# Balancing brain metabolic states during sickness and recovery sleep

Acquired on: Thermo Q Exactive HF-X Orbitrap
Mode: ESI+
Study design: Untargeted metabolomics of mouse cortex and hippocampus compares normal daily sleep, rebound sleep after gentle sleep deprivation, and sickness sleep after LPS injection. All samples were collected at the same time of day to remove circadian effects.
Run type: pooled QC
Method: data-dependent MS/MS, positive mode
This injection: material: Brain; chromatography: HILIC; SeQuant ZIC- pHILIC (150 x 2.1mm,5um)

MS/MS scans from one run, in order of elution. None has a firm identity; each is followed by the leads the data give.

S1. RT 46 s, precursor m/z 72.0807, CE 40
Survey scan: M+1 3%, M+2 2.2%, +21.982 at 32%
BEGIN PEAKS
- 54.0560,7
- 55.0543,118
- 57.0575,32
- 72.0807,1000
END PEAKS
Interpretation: The ion is C4H10N+.
Peak formulas, by exact mass: 55.0543 = C4H7+ (loss of NH3); 72.0807 = C4H10N+ (precursor)

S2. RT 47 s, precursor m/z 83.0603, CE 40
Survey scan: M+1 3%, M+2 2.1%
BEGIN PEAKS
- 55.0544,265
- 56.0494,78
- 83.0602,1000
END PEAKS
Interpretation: C4H7N2+; most likely C4H6N2 as [M+H]+. No structure assigned.

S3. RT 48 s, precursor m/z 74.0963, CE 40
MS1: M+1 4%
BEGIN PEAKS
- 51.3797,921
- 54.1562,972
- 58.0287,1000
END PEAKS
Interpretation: The ion is C4H12N+. May be an in-source fragment. Some main peaks are unassigned, so the spectrum may be mixed.

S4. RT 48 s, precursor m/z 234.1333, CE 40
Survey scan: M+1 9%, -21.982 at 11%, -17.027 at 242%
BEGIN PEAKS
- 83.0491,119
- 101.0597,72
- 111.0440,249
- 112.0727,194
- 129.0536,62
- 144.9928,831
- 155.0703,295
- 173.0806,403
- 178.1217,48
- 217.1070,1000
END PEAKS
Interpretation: [M+NH4]+ of C10H16O5; probably Lactone G (AA-DEG), O=C1CCCCC(=O)OCCOCCO1 or a near isomer.
Peak formulas, by exact mass: 83.0491 = C5H7O+; 101.0597 = C5H9O2+; 111.0440 = C6H7O2+; 129.0536 = C6H9O3+; 155.0703 = C8H11O3+ (loss of C2H9NO2); 173.0806 = C8H13O4+ (loss of C2H7NO); 217.1070 = C10H17O5+ (loss of NH3)
Ranked candidates for C10H16O5 [M+NH4]+: Lactone G (AA-DEG), O=C1CCCCC(=O)OCCOCCO1: 0.39; 9,10-dimethyl-1,4,7-trioxacycloundecane-8,11-dione, CC1C(=O)OCCOCCOC(=O)C1C: 0.03; none of these: 0.58

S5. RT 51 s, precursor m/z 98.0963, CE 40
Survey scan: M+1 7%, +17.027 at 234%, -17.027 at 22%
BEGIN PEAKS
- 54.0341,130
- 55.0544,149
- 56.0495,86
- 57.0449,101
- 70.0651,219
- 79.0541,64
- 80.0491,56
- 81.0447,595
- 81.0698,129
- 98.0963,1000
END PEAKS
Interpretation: C6H12N+; most likely C6H11N as [M+H]+. No structure assigned.

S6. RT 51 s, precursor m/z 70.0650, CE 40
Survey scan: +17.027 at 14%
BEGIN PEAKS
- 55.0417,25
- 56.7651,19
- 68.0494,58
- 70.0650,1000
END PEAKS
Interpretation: The ion is C4H8N+.

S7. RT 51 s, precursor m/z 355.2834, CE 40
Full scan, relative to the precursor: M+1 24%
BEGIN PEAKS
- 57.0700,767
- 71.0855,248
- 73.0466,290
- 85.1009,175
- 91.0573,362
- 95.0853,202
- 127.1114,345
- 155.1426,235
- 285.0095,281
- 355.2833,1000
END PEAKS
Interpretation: Tentative composition C21H39O4+.
Peak formulas, by exact mass: 57.0700 = C4H9+; 71.0855 = C5H11+; 85.1009 = C6H13+; 95.0853 = C7H11+; 127.1114 = C8H15O+; 155.1426 = C10H19O+; 355.2833 = C21H39O4+ (precursor)

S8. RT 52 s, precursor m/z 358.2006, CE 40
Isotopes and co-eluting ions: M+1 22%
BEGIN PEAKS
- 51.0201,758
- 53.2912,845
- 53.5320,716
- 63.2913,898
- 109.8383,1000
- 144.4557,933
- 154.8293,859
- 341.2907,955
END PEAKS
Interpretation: Tentative composition C21H28NO4+. Some main peaks are unassigned, so the spectrum may be mixed.

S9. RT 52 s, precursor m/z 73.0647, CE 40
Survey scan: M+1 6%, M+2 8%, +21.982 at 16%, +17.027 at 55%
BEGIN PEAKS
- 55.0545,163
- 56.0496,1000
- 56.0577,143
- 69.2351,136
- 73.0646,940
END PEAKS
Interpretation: The ion is C4H9O+.

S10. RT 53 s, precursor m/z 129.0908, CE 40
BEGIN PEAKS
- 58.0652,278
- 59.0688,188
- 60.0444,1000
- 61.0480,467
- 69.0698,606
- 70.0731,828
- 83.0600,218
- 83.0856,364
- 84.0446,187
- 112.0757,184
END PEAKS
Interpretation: Losses from the precursor: CH2O2 to 83.0856, C2H4O2 to 69.0698. By mass alone: 84.0446 C4H6NO+, 83.0856 C6H11+, 83.0600 C4H7N2+, 69.0698 C5H9+, 60.0444 C2H6NO+, 58.0652 C3H8N+. Often a marker: 84.0446 (glutamate or glutamine fragment); isomers are possible. The spectrum may be mixed.

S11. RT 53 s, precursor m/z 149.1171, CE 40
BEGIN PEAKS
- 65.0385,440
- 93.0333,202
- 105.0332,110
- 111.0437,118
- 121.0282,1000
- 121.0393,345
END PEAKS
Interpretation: Tentative composition C7H17O3+. The spectrum may be mixed.

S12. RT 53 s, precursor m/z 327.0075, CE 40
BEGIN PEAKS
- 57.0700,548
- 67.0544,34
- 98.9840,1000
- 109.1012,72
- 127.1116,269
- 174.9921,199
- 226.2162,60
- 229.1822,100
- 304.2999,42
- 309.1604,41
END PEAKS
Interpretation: Tentative composition C9H19Cl3O4P+. The spectrum may be mixed.
Peak formulas, by exact mass: 57.0700 = C4H9+; 109.1012 = C8H13+; 127.1116 = C8H15O+

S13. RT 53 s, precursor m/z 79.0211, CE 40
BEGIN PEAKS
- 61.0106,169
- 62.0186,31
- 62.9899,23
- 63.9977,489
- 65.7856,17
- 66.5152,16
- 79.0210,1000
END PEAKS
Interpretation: [M+H]+ of C2H6OS; probably Dimethyl sulfoxide, C[S+](C)[O-] or a near isomer.
Peak formulas, by exact mass: 61.0106 = C2H5S+ (loss of H2O); 62.9899 = CH3OS+ (loss of CH4); 79.0210 = C2H7OS+ (precursor)
Ranked candidates for C2H6OS [M+H]+: Dimethyl sulfoxide, C[S+](C)[O-]: 0.45; none of these: 0.55

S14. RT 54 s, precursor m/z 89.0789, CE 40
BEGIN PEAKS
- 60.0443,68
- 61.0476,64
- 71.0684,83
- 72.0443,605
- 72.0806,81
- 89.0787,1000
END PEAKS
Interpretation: Tentative composition C4H10NO+. The selected precursor is its M+1 isotope peak. The spectrum may be mixed.

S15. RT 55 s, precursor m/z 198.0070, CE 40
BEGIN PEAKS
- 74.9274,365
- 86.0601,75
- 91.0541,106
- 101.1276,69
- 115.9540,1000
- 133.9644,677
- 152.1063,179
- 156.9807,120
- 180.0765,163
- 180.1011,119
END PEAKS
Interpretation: Likely inorganic or metal-containing ion.

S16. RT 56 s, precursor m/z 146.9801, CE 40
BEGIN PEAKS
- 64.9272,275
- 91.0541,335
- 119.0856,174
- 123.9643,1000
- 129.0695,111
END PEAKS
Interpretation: Unassigned.

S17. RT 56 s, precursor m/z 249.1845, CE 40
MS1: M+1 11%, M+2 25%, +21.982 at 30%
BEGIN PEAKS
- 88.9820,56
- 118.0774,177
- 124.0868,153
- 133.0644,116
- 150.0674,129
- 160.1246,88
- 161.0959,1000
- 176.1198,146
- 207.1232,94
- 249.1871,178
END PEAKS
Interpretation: C16H25O2+; most likely C16H24O2 as [M+H]+. No structure assigned.
Peak formulas, by exact mass: 118.0774 = C9H10+•; 133.0644 = C9H9O+; 150.0674 = C9H10O2+•; 161.0959 = C11H13O+ (loss of C5H12O); 176.1198 = C12H16O+•; 249.1871 = C16H25O2+ (precursor)

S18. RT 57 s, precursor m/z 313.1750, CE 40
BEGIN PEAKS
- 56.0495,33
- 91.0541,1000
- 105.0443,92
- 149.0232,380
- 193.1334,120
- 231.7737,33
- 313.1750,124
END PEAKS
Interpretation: Ranked ion formulas (unconfirmed): C15H25N2O5+, score 0.79. If right, neutral C15H24N2O5, [M+H]+. Under C15H25N2O5+: main product ions: 193.1334 C11H17N2O+, 149.0232 C8H5O3+, 105.0443 C6H5N2+, 91.0541 C7H7+. The spectrum may be mixed.

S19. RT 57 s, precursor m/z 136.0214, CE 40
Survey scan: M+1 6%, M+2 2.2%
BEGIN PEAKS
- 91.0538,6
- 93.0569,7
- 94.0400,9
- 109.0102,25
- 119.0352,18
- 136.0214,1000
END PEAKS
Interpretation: Tentative composition C7H6NS+.

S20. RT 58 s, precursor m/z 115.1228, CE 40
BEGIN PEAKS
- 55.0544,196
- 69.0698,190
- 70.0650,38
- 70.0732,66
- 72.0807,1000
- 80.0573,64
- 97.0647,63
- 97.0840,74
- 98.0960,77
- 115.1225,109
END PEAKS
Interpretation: C6H15N2+; most likely C6H14N2 as [M+H]+. No structure assigned. The spectrum may be mixed.
Peak formulas, by exact mass: 55.0544 = C4H7+ (loss of C2H8N2); 69.0698 = C5H9+ (loss of CH6N2); 72.0807 = C4H10N+ (loss of C2H5N); 98.0960 = C6H12N+ (loss of NH3); 115.1225 = C6H15N2+ (precursor)

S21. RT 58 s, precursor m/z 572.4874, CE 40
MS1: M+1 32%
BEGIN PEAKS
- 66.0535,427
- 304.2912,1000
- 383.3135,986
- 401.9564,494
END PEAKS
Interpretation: Tentative composition C33H66NO6+. Some main peaks are unassigned, so the spectrum may be mixed.

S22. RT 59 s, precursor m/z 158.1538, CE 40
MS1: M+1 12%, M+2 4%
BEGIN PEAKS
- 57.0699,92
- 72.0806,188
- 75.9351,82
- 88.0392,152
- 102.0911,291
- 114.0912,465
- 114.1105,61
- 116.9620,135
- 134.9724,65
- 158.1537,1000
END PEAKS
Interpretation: C9H20NO+; most likely C9H19NO as [M+H]+. No structure assigned.
Peak formulas, by exact mass: 57.0699 = C4H9+; 72.0806 = C4H10N+ (loss of C5H10O); 102.0911 = C5H12NO+ (loss of C4H8); 114.0912 = C6H12NO+ (loss of C3H8); 158.1537 = C9H20NO+ (precursor)

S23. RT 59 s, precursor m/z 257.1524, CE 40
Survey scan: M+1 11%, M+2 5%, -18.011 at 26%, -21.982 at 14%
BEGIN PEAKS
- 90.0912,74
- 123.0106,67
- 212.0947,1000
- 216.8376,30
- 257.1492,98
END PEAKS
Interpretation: Losses from the precursor: C2H7N to 212.0947. By mass alone: 90.0912 C4H12NO+.

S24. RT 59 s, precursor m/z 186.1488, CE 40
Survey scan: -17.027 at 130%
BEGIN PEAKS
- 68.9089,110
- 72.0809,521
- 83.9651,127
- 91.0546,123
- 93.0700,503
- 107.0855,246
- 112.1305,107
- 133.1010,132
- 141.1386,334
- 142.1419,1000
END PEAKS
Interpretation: Tentative composition C10H20NO2+.

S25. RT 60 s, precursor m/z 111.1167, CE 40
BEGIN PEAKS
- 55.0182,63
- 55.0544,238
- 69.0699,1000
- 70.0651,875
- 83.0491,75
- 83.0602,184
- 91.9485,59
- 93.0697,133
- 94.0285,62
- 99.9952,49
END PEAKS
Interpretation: Losses from the precursor: C3H6 to 69.0699. By mass alone: 69.0699 C5H9+, 55.0544 C4H7+. The spectrum may be mixed.

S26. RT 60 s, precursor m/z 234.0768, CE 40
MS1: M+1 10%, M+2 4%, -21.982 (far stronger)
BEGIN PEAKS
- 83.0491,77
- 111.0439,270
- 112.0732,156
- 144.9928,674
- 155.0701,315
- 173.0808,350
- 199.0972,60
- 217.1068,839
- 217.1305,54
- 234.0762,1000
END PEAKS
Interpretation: Tentative composition C7H17NNaO4S+.

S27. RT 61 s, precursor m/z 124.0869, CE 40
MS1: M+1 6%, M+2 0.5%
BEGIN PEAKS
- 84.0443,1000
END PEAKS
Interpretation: Tentative composition C6H10N3+. Some main peaks are unassigned, so the spectrum may be mixed.

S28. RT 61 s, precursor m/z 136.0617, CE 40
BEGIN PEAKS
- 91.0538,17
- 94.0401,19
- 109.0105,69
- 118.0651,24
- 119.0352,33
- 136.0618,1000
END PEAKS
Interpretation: The ion is C5H6N5+. The spectrum may be mixed.

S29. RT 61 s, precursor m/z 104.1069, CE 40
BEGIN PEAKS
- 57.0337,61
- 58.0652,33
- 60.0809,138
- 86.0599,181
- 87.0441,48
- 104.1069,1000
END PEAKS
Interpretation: The ion is C5H14NO+. Likely class: Organonitrogen compounds. The spectrum may be mixed.
Peak formulas, by exact mass: 57.0337 = C3H5O+ (loss of C2H9N); 58.0652 = C3H8N+ (loss of C2H6O); 60.0809 = C3H10N+ (loss of C2H4O); 104.1069 = C5H14NO+ (precursor)

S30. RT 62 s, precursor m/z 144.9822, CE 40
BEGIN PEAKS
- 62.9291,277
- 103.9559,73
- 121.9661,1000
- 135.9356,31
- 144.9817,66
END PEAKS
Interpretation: Likely inorganic or metal-containing ion.
